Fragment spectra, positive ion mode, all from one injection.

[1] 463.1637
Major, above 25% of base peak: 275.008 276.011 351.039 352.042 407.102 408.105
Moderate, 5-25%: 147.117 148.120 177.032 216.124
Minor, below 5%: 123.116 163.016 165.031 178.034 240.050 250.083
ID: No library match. Formula: undetermined. Mass differences fit C4H8 to 407.102. By mass alone: 147.117 C11H15+. RT = 9.2 min

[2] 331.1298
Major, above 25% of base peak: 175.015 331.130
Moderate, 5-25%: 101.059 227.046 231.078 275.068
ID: Ion formula probably C15H24O6P+. RT = 9.3 min.
Possible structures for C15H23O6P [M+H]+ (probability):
CCCCOP(=O)(OCC1(CO)COC1)Oc1ccccc1 (in silico): 0.15
other: 0.85
Annotated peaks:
101.059 = C5H9O2+
175.015 = C6H8O4P+
227.046 = C10H12O4P+
231.078 = C10H16O4P+
275.068 = C11H16O6P+ (C4H8 lost)
331.130 = C15H24O6P+ (precursor)

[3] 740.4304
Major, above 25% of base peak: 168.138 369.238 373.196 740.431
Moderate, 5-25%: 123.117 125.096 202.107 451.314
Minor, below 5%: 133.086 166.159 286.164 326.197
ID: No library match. Formula: undetermined. By mass alone: 168.138 C10H18NO+, 125.096 C8H13O+, 123.117 C9H15+. RT = 10.6 min

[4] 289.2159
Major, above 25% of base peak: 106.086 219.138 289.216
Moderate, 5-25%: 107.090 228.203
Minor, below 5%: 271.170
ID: Ion formula probably C19H29O2+. RT = 9.8 min.
Possible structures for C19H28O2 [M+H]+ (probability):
CCCOc1cc2c(cc1C(C)=O)C(C)(C)CCC2(C)C: 0.11
other: 0.89
Annotated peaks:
219.138 = C14H19O2+ (C5H10 lost)
289.216 = C19H29O2+ (precursor)

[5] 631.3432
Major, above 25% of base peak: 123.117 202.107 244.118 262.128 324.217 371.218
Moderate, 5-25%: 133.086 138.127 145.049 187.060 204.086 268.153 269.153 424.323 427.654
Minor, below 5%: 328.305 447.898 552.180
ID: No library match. Tentative formulas, best first: C30H51N2O12+, score 0.12. By mass alone: 138.127 C9H16N+, 133.086 C6H13O3+, 123.117 C9H15+. RT = 10.2 min

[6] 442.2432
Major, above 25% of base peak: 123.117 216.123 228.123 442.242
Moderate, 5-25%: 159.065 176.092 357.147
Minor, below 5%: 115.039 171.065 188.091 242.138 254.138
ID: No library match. Tentative formulas, best first: C22H36NO8+, score 0.77. If C22H36NO8+: peaks explained: 254.138 C13H20NO4+, 242.138 C12H20NO4+, 228.123 C11H18NO4+, 216.123 C10H18NO4+, 188.091 C8H14NO4+, 176.092 C7H14NO4+, 171.065 C8H11O4+, 159.065 C7H11O4+, 123.117 C9H15+, 115.039 C5H7O3+. RT = 9.7 min

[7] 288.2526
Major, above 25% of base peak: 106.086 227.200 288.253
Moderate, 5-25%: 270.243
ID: [M+H]+ of C16H33NO3; probably Lauryl diethanolamide, CCCCCCCCCCCC(=O)N(CCO)CCO or a near isomer. Class: Fatty Acyls. RT = 10.1 min.
Possible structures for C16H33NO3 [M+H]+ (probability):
Lauryl diethanolamide, CCCCCCCCCCCC(=O)N(CCO)CCO: 0.45
other: 0.55
Annotated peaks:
106.086 = C4H12NO2+
227.200 = C14H27O2+ (C2H7NO lost)
270.243 = C16H32NO2+ (H2O lost)
288.253 = C16H34NO3+ (precursor)

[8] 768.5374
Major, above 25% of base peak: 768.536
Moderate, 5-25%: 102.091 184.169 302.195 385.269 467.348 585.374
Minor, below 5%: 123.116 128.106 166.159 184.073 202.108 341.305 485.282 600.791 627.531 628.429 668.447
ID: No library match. Formula: undetermined. By mass alone: 166.159 C11H20N+, 123.116 C9H15+. RT = 10.1 min

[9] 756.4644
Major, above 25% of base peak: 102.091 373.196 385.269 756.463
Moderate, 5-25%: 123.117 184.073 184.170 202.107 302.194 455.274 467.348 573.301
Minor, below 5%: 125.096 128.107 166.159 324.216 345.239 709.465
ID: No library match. Tentative formulas, best first: C36H71NO13P+, score 0.22. By mass alone: 166.159 C11H20N+, 128.107 C7H14NO+, 123.117 C9H15+. RT = 9.7 min

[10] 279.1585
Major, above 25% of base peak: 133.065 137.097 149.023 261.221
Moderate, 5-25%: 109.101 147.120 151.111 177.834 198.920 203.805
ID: Likely formula C16H22O4 ([M+H]+, ion C16H23O4+). RT = 10.4 min.
Possible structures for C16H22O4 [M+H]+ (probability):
Octyl hydrogen phthalate, CCCCCCCCOC(=O)c1ccccc1C(=O)O: 0.18
other: 0.82
Annotated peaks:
109.101 = C8H13+
133.065 = C9H9O+
149.023 = C8H5O3+
151.111 = C10H15O+

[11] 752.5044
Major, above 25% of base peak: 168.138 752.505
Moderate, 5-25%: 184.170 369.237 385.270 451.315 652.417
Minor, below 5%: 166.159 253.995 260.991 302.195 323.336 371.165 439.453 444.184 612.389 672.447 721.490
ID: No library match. Formula: undetermined. By mass alone: 168.138 C10H18NO+, 166.159 C11H20N+. RT = 11.6 min

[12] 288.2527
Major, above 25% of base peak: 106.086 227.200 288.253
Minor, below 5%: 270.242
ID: [M+H]+ of C16H33NO3; probably Lauryl diethanolamide, CCCCCCCCCCCC(=O)N(CCO)CCO or a near isomer. Class: Fatty Acyls. RT = 11.4 min.
Possible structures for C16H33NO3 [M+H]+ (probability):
Lauryl diethanolamide, CCCCCCCCCCCC(=O)N(CCO)CCO: 0.45
other: 0.55
Annotated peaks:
106.086 = C4H12NO2+
227.200 = C14H27O2+ (C2H7NO lost)
270.242 = C16H32NO2+ (H2O lost)
288.253 = C16H34NO3+ (precursor)

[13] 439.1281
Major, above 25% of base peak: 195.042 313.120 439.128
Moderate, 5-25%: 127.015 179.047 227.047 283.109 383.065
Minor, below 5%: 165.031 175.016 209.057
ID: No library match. Tentative formulas, best first: C24H24O6P+, score 0.22. RT = 9.9 min

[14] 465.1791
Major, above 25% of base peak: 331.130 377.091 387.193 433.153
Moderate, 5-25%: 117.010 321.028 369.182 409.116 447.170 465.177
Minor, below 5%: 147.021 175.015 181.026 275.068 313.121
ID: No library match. Tentative formulas, best first: C20H35O8P2+, score 0.63. If right, neutral C20H34O8P2, [M+H]+. If C20H35O8P2+: fragments: 447.170 C20H33O7P2+, 433.153 C19H31O7P2+, 409.116 C16H27O8P2+, 377.091 C15H23O7P2+, 369.182 C19H30O5P+, 321.028 C11H15O7P2+, 313.121 C15H22O5P+, 181.026 C5H10O5P+. Mass differences fit CH4O to 433.153, C4H8 to 409.116. RT = 8.8 min

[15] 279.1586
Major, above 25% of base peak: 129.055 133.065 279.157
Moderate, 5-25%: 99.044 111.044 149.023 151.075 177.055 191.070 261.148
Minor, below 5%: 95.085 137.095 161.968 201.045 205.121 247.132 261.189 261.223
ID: The ion is C16H23O4+. Class: Benzene and substituted derivatives. This scan alone may not settle the call. RT = 9.4 min.
Annotated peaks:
95.085 = C7H11+
99.044 = C5H7O2+
111.044 = C6H7O2+
129.055 = C6H9O3+
133.065 = C9H9O+
137.095 = C9H13O+
149.023 = C8H5O3+
151.075 = C9H11O2+
177.055 = C10H9O3+
191.070 = C11H11O3+ (C5H12O lost)
205.121 = C13H17O2+ (C3H6O2 lost)
261.148 = C16H21O3+ (H2O lost)
279.157 = C16H23O4+ (precursor)

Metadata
Species: Papio anubis
Acquired on: LTQ Orbitrap Velos (Thermo Scientific)
Study design: Study of how moderate maternal nutrient restriction causing intrauterine growth restriction affects fetal baboon cardiac tissue. Lipidomics of fetal heart tissue was done, with fetuses from control-fed or 70% diet-restricted mothers.
Material: fetal cardiac tissue
Dataset: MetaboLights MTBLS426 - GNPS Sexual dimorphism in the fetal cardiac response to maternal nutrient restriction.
